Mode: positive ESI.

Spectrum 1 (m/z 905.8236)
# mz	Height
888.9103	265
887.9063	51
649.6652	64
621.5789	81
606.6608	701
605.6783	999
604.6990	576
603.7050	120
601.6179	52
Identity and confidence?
Tentative composition C56H109N2O6+. This ion alone may not settle the call. Observed at 71.3 min.

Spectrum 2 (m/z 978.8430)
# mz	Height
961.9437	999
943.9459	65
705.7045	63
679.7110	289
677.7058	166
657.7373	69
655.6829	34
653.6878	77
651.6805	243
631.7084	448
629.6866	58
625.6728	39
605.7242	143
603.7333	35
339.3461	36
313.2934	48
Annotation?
Tentative composition C63H112NO6+. Estimated probability 0.58. Observed at 71.4 min.
Annotated peaks: 679.7110 C49H91+; 651.6805 C47H87+; 631.7084 C45H91+

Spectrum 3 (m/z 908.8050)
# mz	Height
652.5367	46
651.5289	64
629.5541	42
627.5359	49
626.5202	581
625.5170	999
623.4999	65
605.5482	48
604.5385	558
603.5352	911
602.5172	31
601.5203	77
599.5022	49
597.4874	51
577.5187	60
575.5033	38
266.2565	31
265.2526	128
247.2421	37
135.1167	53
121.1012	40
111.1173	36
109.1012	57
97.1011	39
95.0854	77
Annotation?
Tentative composition C59H106NO5+. This ion alone may not settle the call. Estimated probability 0.59. Observed at 71.4 min.
Annotated peaks: 629.5541 C41H73O4+; 627.5359 C41H71O4+; 625.5170 C41H69O4+; 605.5482 C39H73O4+; 603.5352 C39H71O4+; 601.5203 C39H69O4+; 599.5022 C39H67O4+; 597.4874 C39H65O4+; 577.5187 C37H69O4+; 265.2526 C18H33O+; 135.1167 C10H15+; 121.1012 C9H13+; 109.1012 C8H13+; 95.0854 C7H11+

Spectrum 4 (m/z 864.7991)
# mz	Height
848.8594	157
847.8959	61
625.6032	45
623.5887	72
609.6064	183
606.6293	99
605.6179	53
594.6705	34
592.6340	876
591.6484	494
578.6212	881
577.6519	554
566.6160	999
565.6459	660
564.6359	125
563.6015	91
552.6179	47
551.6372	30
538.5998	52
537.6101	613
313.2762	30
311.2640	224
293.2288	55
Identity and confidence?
Tentative composition C54H106NO6+. Observed at 71.4 min.

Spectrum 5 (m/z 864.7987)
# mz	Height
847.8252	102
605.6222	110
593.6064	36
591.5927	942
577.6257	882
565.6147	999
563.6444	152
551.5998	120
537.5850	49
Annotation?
Ion formula C54H106NO6+; adduct and structure open. Likely class: Glycerolipids. A better scan would help confirm this. Estimated probability 0.96. Observed at 71.4 min.
Annotated peaks: 605.6222 C41H81O2+; 577.6257 C40H81O+

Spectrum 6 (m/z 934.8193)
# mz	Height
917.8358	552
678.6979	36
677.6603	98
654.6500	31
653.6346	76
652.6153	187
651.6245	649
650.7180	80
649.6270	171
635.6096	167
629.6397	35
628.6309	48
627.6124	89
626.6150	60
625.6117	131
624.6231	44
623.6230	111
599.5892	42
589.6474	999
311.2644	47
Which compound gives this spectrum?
Tentative composition C61H108NO5+. A better scan would help confirm this. Observed at 71.5 min.

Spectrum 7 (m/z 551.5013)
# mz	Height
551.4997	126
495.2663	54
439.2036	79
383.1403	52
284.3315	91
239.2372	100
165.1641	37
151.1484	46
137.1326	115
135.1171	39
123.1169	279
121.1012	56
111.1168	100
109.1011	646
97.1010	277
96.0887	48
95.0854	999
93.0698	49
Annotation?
Ion formula C35H67O4+; adduct and structure open. Estimated probability 1.00. Observed at 71.5 min.
Annotated peaks: 551.4997 precursor; 239.2372 C16H31O+; 151.1484 C11H19+; 137.1326 C10H17+; 123.1169 C9H15+; 121.1012 C9H13+; 111.1168 C8H15+; 109.1011 C8H13+; 97.1010 C7H13+; 95.0854 C7H11+; 93.0698 C7H9+

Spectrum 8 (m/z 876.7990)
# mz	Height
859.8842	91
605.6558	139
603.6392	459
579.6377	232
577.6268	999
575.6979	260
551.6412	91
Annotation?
Ion formula C55H106NO6+; adduct and structure open. A better scan would help confirm this. Observed at 71.5 min.

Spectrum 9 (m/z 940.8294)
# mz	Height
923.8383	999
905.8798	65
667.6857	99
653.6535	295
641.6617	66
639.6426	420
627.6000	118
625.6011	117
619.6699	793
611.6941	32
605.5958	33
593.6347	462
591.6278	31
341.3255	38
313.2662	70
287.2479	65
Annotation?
Tentative composition C60H110NO6+. Observed at 71.6 min.

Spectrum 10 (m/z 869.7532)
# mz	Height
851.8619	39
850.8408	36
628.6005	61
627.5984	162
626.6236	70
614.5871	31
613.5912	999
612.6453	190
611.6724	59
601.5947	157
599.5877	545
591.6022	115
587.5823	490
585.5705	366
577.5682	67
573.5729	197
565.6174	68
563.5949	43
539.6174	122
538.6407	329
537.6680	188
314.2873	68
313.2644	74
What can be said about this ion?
Ion formula C54H102NaO6+; adduct and structure open. A better scan would help confirm this. Observed at 71.6 min.

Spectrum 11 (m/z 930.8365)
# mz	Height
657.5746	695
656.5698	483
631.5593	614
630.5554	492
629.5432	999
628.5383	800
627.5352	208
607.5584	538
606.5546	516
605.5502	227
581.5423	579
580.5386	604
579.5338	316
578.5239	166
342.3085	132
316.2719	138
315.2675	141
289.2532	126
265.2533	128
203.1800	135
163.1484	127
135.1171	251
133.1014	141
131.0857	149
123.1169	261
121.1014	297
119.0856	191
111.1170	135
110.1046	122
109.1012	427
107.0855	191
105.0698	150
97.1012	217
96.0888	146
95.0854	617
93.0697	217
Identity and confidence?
Tentative composition C59H110NO6+. What was isolated is the M+2 isotope of that ion. Observed at 71.6 min.

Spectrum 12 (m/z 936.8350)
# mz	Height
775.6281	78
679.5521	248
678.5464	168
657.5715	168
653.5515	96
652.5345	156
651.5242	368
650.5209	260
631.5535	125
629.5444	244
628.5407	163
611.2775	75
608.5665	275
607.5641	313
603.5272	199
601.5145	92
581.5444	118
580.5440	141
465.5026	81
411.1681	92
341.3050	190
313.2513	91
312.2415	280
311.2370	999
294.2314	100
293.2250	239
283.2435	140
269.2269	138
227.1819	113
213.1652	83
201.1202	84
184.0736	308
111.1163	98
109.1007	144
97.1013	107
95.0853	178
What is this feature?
By mass alone: 111.1163 C8H15+, 109.1007 C8H13+, 97.1013 C7H13+, 95.0853 C7H11+. No formula scored well. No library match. Observed at 71.7 min.

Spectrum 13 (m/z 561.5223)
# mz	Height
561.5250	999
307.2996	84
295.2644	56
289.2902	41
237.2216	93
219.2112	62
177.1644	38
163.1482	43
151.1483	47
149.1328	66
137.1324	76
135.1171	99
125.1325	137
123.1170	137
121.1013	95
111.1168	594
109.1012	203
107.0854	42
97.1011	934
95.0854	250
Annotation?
Ranked ion formulas (unconfirmed): C37H69O3+, score 0.87. Under C37H69O3+: fragment formulas: 307.2996 C21H39O+, 295.2644 C19H35O2+, 289.2902 C21H37+, 237.2216 C16H29O+, 219.2112 C16H27+, 177.1644 C13H21+, 163.1482 C12H19+, 151.1483 C11H19+, 149.1328 C11H17+, 137.1324 C10H17+, 135.1171 C10H15+, 125.1325 C9H17+, 123.1170 C9H15+, 121.1013 C9H13+, 111.1168 C8H15+, 109.1012 C8H13+, 107.0854 C8H11+, 97.1011 C7H13+, 95.0854 C7H11+. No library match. Observed at 71.7 min.

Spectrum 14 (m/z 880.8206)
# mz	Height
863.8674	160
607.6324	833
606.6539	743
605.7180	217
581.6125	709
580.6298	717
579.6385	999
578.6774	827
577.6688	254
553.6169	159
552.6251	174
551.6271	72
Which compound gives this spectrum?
Tentative composition C55H108NO6+. What was isolated is the M+2 isotope of that ion. Observed at 71.8 min.

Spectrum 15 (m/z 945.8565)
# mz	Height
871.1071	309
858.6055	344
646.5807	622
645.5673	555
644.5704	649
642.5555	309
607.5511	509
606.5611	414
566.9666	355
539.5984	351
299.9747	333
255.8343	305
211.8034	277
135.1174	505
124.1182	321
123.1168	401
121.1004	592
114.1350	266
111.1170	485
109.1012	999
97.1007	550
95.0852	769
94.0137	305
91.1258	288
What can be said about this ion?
Tentative composition C59H113N2O6+. This ion alone may not settle the call. Estimated probability 0.54. Observed at 71.8 min.
Annotated peaks: 646.5807 C41H76NO4+; 645.5673 C41H75NO4+•; 135.1174 C10H15+; 123.1168 C9H15+; 121.1004 C9H13+; 111.1170 C8H15+; 109.1012 C8H13+; 97.1007 C7H13+; 95.0852 C7H11+; 94.0137 CH4NO4+

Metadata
Organism or sample type: Homo sapiens
Mass spectrometer: LTQ Orbitrap Velos
Treatment: mock infection
Time: 0 hours
Material: Calu-3 2B4 cells
Method: lipidomics, positive mode
Title: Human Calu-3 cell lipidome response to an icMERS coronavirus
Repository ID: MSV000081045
